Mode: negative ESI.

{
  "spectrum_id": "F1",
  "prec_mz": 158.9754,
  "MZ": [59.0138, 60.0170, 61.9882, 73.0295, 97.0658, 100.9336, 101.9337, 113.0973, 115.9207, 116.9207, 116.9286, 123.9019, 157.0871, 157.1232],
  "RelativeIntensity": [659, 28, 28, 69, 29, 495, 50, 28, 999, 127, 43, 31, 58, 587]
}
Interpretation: Reads as inorganic or metal-containing ion. (p = 0.80). tR 279 s. CE 30.

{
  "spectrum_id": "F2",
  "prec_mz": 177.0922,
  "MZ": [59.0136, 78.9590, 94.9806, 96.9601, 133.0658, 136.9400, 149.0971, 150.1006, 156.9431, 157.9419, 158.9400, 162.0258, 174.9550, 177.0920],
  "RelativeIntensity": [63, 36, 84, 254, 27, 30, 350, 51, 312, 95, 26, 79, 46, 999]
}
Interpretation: C11H13O2-; most likely C11H14O2 as [M-H]-. No structure assigned. tR 216 s. CE 30.

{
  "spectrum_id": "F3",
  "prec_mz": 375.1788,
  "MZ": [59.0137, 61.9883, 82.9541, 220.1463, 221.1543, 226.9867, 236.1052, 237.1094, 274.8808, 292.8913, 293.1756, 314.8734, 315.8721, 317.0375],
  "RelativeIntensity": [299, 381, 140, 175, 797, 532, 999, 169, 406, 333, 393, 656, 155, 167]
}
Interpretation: Reads as metal adduct ion. (p = 0.52) The spectrum may be mixed. tR 54 s. CE 30.

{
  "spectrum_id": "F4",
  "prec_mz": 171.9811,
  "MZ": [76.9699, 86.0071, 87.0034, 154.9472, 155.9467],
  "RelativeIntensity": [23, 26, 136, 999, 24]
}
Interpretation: Reads as inorganic or metal-containing ion. (p = 0.80). tR 43 s. CE 30.

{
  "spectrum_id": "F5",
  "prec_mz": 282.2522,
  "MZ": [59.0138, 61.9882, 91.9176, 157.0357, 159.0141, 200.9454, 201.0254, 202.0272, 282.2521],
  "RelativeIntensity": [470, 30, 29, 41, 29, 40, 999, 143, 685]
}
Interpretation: Ion formula probably C18H33O2-. The selected precursor is its M+1 isotope peak. The spectrum may be mixed. tR 277 s. CE 30.

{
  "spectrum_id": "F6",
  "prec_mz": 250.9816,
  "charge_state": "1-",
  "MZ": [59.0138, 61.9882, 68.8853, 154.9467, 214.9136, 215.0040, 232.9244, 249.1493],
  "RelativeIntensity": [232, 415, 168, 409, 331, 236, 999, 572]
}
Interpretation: Reads as inorganic or metal-containing ion. A better scan would help confirm this. (p = 0.78). tR 450 s. CE 30.

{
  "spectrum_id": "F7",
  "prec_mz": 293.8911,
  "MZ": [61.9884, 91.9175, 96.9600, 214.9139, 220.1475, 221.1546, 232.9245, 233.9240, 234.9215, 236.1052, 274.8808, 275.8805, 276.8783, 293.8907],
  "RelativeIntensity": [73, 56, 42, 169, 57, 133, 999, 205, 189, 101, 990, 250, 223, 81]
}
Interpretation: Reads as inorganic or metal-containing ion. (p = 0.80) The spectrum may be mixed. tR 112 s. CE 30.

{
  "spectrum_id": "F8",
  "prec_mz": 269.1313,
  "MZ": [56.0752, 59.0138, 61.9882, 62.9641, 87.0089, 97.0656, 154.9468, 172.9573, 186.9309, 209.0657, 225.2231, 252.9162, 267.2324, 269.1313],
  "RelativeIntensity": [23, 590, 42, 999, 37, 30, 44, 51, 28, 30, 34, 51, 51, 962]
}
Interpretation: Ion formula probably C14H22O3P-. (p = 0.66) The spectrum may be mixed. tR 54 s. CE 30.

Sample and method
Sample origin: Homo sapiens
MS platform: Thermo Q Exactive Orbitrap
Material: blood serum
Clinical group: healthy control
Treatment: ayahuasca
Run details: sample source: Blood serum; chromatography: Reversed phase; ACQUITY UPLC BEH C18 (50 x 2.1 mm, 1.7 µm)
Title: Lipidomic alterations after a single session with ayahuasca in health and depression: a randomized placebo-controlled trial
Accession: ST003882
